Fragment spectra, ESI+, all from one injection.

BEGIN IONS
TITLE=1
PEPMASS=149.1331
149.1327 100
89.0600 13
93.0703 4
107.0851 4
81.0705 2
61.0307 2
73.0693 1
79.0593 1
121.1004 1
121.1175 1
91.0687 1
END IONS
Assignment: Composition C11H17+; not identified further. Retention time: 16.5 min.

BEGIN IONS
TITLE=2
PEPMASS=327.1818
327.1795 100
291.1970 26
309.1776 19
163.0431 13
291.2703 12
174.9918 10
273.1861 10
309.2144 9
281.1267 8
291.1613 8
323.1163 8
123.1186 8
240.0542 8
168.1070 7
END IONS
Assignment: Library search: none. Formula: undetermined. Precursor loses 2 H2O to 291.1613. Fragments with one fitting formula: 123.1186 C9H15+. Retention time: 16.4 min.

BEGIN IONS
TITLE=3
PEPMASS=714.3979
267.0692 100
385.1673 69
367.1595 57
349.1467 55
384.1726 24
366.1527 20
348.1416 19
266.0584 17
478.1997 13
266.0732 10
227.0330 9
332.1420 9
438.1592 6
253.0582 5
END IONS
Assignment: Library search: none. Candidate ion formulas, none certain: C43H56NO8+, score 0.08. Retention time: 16.4 min.

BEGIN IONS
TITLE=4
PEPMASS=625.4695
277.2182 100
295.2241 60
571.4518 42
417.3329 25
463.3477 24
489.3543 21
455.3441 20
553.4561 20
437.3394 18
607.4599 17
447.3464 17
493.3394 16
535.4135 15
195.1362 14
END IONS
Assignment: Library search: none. Candidate ion formulas, none certain: C37H61N4O4+, score 0.17. Precursor loses H2O to 607.4599. Retention time: 16.5 min.

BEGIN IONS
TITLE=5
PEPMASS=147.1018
89.0609 100 C4H9O2+ (C3H6O lost)
61.0307 30
119.0854 12
END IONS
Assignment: Ion C7H15O3+, likely [M+H]+ of C7H14O3; structure open. Estimated probability 0.85. Retention time: 16.4 min.
Chance of each structure for C7H14O3 [M+H]+: 2-ethoxy-2,4-dimethyl-1,3-dioxolane, CCOC1(C)OCC(C)O1: 0.07; 2-(ethoxymethyl)-4-methyl-1,3-dioxolane, CCOCC1OCC(C)O1: 0.07; 4-ethoxy-2,2-dimethyl-1,3-dioxolane, CCOC1COC(C)(C)O1: 0.05; not listed: 0.81

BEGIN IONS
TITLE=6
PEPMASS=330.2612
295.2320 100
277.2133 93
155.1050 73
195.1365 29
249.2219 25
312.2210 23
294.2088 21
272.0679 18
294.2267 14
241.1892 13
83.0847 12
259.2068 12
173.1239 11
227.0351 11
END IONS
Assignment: Ion formula probably C18H36NO4+. Some main peaks are unassigned, so the spectrum may be mixed. Retention time: 16.5 min.

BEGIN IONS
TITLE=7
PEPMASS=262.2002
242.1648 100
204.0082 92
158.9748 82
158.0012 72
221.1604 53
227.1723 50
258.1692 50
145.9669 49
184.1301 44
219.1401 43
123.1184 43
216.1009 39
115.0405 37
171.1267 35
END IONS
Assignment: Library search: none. Formula: undetermined. Retention time: 16.3 min.

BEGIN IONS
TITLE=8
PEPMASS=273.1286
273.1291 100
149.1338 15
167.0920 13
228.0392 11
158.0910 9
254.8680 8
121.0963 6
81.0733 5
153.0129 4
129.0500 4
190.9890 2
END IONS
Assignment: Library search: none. Formula: undetermined. Fragments with one fitting formula: 149.1338 C11H17+, 121.0963 C4H13N2O2+. Retention time: 16.4 min.

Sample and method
Acquired on: TripleTOF 5600
Preparation in this study: Cell-free supernatant lyophilized, extracted with cold acetone, resuspended in water:acetonitrile 95:5. Phenyl-Hexyl nanoLC, TripleTOF 5600+ ESI positive, data-dependent acquisition.
This injection: run type: pooled QC; method: TripleTOF 5600+ positive, Phenyl-Hexyl nanoLC
Title: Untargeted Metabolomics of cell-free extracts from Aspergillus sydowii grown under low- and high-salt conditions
